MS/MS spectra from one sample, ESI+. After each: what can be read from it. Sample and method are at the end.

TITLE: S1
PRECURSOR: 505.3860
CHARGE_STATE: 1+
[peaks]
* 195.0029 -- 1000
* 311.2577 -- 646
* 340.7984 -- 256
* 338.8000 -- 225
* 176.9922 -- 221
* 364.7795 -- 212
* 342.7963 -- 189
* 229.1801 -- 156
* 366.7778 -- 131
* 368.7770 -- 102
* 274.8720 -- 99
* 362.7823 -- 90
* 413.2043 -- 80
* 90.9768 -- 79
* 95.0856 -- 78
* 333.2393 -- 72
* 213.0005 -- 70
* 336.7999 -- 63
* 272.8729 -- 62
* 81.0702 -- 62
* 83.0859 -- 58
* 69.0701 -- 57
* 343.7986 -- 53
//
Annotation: By mass alone: 95.0856 C7H11+, 83.0859 C6H11+, 81.0702 C6H9+, 69.0701 C5H9+. RT 46.1 min.

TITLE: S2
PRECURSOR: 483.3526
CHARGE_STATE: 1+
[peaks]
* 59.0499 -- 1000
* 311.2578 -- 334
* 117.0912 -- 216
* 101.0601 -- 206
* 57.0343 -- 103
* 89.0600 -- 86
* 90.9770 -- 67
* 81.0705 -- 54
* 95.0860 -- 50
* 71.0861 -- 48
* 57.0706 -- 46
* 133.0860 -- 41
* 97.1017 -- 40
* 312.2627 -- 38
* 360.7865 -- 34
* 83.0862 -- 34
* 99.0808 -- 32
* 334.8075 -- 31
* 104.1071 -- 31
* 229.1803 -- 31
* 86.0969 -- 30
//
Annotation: [M+H]+ of C24H50O9; probably PPG (8), CC(O)COC(C)COC(C)COC(C)COC(C)COC(C)COC(C)COC(C)CO or a near isomer. Confidence 0.81. RT 46.1 min.
Peak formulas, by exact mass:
133.0860: C6H13O3+
117.0912: C6H13O2+
101.0601: C5H9O2+
95.0860: C7H11+
89.0600: C4H9O2+
81.0705: C6H9+
71.0861: C5H11+
59.0499: C3H7O+
57.0706: C4H9+
57.0343: C3H5O+
Candidates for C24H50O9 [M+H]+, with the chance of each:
PPG (8), CC(O)COC(C)COC(C)COC(C)COC(C)COC(C)COC(C)COC(C)CO: 0.23
CC(O)COC(C)COC(C)COC(C)COCC(C)OCC(C)OCC(C)OCC(C)O: 0.13
none of these: 0.64

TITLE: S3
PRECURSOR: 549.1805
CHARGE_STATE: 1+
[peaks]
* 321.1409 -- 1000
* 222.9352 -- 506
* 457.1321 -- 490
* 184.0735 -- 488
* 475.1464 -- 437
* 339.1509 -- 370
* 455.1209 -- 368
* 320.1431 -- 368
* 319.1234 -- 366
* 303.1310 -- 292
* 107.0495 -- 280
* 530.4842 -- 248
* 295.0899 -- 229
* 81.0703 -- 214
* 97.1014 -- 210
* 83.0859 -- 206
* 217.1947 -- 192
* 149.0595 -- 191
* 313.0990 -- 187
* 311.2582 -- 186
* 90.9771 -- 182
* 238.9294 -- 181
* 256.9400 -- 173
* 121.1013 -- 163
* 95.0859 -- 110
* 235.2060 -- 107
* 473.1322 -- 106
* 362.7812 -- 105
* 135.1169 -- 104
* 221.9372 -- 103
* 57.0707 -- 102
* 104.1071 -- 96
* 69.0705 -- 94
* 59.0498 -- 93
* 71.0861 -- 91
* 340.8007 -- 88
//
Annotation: By mass alone: 135.1169 C10H15+, 121.1013 C9H13+, 107.0495 C7H7O+, 104.1071 C5H14NO+, 97.1014 C7H13+, 95.0859 C7H11+, 83.0859 C6H11+, 81.0703 C6H9+, 71.0861 C5H11+, 69.0705 C5H9+, 59.0498 C3H7O+. RT 46.1 min.

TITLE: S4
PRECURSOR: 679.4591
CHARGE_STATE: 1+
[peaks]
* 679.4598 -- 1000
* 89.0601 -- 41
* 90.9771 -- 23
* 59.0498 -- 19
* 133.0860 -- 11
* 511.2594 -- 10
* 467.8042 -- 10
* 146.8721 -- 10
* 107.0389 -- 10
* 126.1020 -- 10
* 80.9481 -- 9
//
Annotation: The ion is C33H68NaO12+. Another ion of the same compound would help confirm this. RT 46.2 min.

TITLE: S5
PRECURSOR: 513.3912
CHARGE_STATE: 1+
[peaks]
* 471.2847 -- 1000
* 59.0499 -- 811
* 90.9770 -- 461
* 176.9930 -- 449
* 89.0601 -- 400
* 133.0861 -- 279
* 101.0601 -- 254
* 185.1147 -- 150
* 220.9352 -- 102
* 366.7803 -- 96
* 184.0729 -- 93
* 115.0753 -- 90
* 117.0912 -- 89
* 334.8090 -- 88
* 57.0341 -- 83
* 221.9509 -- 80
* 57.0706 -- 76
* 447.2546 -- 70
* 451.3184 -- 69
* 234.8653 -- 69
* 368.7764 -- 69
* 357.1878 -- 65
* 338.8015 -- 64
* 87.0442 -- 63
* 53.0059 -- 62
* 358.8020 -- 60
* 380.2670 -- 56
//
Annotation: By mass alone: 133.0861 C6H13O3+, 117.0912 C6H13O2+, 101.0601 C5H9O2+, 89.0601 C4H9O2+, 87.0442 C4H7O2+, 59.0499 C3H7O+, 57.0706 C4H9+, 57.0341 C3H5O+. RT 46.2 min.

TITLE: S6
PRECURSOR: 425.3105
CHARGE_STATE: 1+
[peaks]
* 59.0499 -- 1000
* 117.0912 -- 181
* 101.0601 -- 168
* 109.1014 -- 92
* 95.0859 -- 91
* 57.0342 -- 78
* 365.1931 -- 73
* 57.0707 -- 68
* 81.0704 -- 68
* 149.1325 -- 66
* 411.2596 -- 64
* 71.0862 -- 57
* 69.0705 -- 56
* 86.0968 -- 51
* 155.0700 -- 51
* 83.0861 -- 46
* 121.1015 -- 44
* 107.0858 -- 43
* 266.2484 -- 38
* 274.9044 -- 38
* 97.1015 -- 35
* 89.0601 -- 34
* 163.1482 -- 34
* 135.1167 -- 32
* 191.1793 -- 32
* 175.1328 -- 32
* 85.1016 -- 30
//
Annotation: [M+H]+ of C21H44O8; probably PPG (7), CC(O)COC(C)COC(C)COC(C)COC(C)COC(C)COC(C)CO or a near isomer. Confidence 0.85. RT 46.2 min.
Peak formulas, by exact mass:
155.0700: C8H11O3+
149.1325: C11H17+
121.1015: C9H13+
117.0912: C6H13O2+
109.1014: C8H13+
107.0858: C8H11+
101.0601: C5H9O2+
95.0859: C7H11+
83.0861: C6H11+
81.0704: C6H9+
71.0862: C5H11+
69.0705: C5H9+
59.0499: C3H7O+
57.0707: C4H9+
57.0342: C3H5O+
Candidates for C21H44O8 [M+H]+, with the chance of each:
PPG (7), CC(O)COC(C)COC(C)COC(C)COC(C)COC(C)COC(C)CO: 0.22
CC(O)COCC(C)OCC(C)OCC(C)OCC(C)OCC(C)OCC(C)O: 0.05
none of these: 0.73

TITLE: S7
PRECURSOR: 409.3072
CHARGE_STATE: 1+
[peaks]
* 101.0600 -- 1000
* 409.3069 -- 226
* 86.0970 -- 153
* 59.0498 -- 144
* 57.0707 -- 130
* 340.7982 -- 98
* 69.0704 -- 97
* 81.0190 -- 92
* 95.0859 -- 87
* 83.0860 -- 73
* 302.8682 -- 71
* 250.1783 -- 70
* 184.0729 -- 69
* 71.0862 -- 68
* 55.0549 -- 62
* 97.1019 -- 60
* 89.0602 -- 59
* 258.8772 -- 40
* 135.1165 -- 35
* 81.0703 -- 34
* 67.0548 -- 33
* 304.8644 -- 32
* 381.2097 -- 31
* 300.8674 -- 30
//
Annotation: Ranked ion formulas (unconfirmed): C23H41N2O4+ (score 0.13, explains 83%). By mass alone: 101.0600 C5H9O2+, 97.1019 C7H13+, 95.0859 C7H11+, 89.0602 C4H9O2+, 86.0970 C5H12N+, 83.0860 C6H11+, 71.0862 C5H11+, 69.0704 C5H9+, 59.0498 C3H7O+, 57.0707 C4H9+, 55.0549 C4H7+. RT 46.2 min.

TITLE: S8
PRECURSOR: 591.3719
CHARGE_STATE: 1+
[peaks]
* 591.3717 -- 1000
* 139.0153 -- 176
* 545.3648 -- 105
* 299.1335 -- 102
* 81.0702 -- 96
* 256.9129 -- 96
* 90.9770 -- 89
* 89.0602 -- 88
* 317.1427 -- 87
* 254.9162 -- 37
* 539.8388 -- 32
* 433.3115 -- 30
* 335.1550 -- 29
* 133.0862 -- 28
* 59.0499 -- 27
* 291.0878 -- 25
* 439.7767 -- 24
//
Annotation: By mass alone: 133.0862 C6H13O3+, 89.0602 C4H9O2+, 81.0702 C6H9+, 59.0499 C3H7O+. RT 46.2 min.

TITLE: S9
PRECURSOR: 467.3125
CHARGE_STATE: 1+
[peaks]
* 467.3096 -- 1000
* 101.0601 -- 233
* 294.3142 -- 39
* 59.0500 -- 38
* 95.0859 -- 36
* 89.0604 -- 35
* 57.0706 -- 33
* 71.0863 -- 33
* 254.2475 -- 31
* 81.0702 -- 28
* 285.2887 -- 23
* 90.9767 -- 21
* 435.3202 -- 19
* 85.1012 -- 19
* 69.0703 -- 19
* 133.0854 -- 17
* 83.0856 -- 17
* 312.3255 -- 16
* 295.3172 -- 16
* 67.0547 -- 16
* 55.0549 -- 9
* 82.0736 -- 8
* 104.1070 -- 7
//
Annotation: By mass alone: 101.0601 C5H9O2+, 95.0859 C7H11+, 89.0604 C4H9O2+, 85.1012 C6H13+, 83.0856 C6H11+, 81.0702 C6H9+, 71.0863 C5H11+, 69.0703 C5H9+, 67.0547 C5H7+, 59.0500 C3H7O+, 57.0706 C4H9+. RT 46.3 min.

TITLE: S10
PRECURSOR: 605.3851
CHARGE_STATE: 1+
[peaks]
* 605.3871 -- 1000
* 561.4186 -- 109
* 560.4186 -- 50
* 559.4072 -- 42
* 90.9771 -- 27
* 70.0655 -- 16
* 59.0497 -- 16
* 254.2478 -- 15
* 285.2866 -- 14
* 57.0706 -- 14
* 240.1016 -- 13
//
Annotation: By mass alone: 70.0655 C4H8N+, 59.0497 C3H7O+, 57.0706 C4H9+. RT 46.3 min.

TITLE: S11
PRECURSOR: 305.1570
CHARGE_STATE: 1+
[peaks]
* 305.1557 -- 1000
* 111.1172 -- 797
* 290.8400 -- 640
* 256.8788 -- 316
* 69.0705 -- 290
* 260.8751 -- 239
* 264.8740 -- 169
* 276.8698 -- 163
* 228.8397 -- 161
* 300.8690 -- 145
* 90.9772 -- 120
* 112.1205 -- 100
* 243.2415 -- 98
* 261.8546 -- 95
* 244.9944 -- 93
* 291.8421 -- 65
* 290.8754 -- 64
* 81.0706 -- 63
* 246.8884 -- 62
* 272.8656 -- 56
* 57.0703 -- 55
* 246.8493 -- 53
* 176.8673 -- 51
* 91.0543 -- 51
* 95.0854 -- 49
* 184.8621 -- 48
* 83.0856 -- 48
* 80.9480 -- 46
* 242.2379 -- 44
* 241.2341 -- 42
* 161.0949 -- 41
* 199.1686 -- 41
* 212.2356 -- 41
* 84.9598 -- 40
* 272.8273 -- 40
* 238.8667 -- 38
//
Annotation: By mass alone: 111.1172 C8H15+, 95.0854 C7H11+, 91.0543 C7H7+, 83.0856 C6H11+, 81.0706 C6H9+, 69.0705 C5H9+, 57.0703 C4H9+. RT 46.4 min.

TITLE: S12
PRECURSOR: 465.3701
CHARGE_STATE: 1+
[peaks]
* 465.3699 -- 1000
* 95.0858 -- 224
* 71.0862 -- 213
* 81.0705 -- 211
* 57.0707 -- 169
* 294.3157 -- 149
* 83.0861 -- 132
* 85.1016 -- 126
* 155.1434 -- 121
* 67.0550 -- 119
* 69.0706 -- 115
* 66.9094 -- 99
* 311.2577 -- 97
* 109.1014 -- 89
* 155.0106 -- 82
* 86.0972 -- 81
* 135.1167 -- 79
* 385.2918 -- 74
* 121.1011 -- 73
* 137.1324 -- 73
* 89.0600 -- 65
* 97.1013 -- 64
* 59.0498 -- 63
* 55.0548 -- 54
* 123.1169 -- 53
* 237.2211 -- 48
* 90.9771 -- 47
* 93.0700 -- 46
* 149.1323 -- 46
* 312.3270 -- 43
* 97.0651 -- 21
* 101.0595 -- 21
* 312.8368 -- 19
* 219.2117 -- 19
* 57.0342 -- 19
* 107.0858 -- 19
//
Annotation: Ranked ion formulas (unconfirmed): C27H49N2O4+ (score 0.13, explains 81%). By mass alone: 155.1434 C10H19O+, 149.1323 C11H17+, 137.1324 C10H17+, 135.1167 C10H15+, 123.1169 C9H15+, 121.1011 C9H13+, 109.1014 C8H13+, 107.0858 C8H11+, 97.1013 C7H13+, 97.0651 C6H9O+, 95.0858 C7H11+, 93.0700 C7H9+, 89.0600 C4H9O2+, 86.0972 C5H12N+, 85.1016 C6H13+, 83.0861 C6H11+, 81.0705 C6H9+, 71.0862 C5H11+, 69.0706 C5H9+, 67.0550 C5H7+, 59.0498 C3H7O+, 57.0342 C3H5O+, 55.0548 C4H7+. RT 46.4 min.

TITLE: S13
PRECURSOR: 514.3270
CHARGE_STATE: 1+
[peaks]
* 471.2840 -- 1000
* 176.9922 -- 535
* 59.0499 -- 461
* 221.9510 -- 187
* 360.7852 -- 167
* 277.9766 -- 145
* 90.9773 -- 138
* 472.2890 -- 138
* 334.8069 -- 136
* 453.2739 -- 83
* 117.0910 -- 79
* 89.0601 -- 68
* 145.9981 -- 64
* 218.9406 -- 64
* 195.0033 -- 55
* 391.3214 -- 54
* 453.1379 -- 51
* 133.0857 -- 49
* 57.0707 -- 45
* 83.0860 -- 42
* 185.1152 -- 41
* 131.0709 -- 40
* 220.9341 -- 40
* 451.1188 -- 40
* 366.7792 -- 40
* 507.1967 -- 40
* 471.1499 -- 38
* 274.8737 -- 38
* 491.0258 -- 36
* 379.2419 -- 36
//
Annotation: A weak lead: LPE O-20:2, C25H50NO6P, [M+Na]+. Confidence 0.68. RT 46.4 min.
Peak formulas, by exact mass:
471.2840: C23H45NaO6P+ loss of C2H5N
453.2739: C23H43NaO5P+ loss of C2H7NO
195.0033: C3H9NaO6P+
185.1152: C8H18NaO3+
176.9922: C3H7NaO5P+
145.9981: C2H6NNaO3P+
131.0709: C6H11O3+
117.0910: C6H13O2+
83.0860: C6H11+
59.0499: C3H7O+
57.0707: C4H9+

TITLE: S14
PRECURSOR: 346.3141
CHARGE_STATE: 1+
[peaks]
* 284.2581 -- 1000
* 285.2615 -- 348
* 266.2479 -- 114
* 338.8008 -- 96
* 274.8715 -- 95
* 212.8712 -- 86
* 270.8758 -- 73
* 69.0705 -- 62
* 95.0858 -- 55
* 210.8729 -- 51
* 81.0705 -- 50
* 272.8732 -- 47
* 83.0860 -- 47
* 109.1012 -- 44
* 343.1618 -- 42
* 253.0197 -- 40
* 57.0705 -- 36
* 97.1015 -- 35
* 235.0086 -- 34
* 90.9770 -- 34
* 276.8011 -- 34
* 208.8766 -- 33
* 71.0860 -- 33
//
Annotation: By mass alone: 95.0858 C7H11+, 81.0705 C6H9+, 69.0705 C5H9+. RT 46.4 min.

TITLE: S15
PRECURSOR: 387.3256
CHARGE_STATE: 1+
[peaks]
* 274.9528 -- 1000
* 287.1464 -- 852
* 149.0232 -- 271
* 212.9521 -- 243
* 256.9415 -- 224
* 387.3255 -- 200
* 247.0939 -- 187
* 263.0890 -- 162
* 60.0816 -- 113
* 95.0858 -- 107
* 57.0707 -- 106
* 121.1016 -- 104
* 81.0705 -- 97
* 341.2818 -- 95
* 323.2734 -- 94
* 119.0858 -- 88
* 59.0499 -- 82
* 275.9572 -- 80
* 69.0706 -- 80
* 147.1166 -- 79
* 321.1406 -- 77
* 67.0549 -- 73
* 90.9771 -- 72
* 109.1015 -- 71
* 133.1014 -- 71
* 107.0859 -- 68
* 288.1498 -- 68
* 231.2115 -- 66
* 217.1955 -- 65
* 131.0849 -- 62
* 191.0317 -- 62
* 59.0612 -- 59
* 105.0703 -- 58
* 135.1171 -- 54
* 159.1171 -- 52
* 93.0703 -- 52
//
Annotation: By mass alone: 159.1171 C12H15+, 147.1166 C11H15+, 135.1171 C10H15+, 133.1014 C10H13+, 121.1016 C9H13+, 119.0858 C9H11+, 109.1015 C8H13+, 107.0859 C8H11+, 105.0703 C8H9+, 95.0858 C7H11+, 93.0703 C7H9+, 81.0705 C6H9+, 69.0706 C5H9+, 67.0549 C5H7+, 60.0816 C3H10N+, 59.0612 C2H7N2+, 59.0499 C3H7O+, 57.0707 C4H9+. RT 46.4 min.

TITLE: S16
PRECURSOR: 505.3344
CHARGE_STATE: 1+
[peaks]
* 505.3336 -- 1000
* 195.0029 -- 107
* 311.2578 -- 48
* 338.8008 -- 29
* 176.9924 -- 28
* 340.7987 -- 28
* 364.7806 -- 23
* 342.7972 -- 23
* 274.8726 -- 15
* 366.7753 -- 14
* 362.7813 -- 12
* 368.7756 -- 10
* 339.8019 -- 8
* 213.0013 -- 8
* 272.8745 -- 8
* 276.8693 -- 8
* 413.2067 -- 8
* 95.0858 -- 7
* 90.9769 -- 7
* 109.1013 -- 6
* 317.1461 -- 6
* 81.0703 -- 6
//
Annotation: The ion is C24H50NaO9+. Another ion of the same compound would help confirm this. RT 46.4 min.

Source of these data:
Organism: Bathymodiolus azoricus
MS platform: Q Exactive
Preparation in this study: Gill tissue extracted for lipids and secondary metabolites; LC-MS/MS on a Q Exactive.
Sample: material: gill tissue
Dataset: Bathymodiolus comp
Accession: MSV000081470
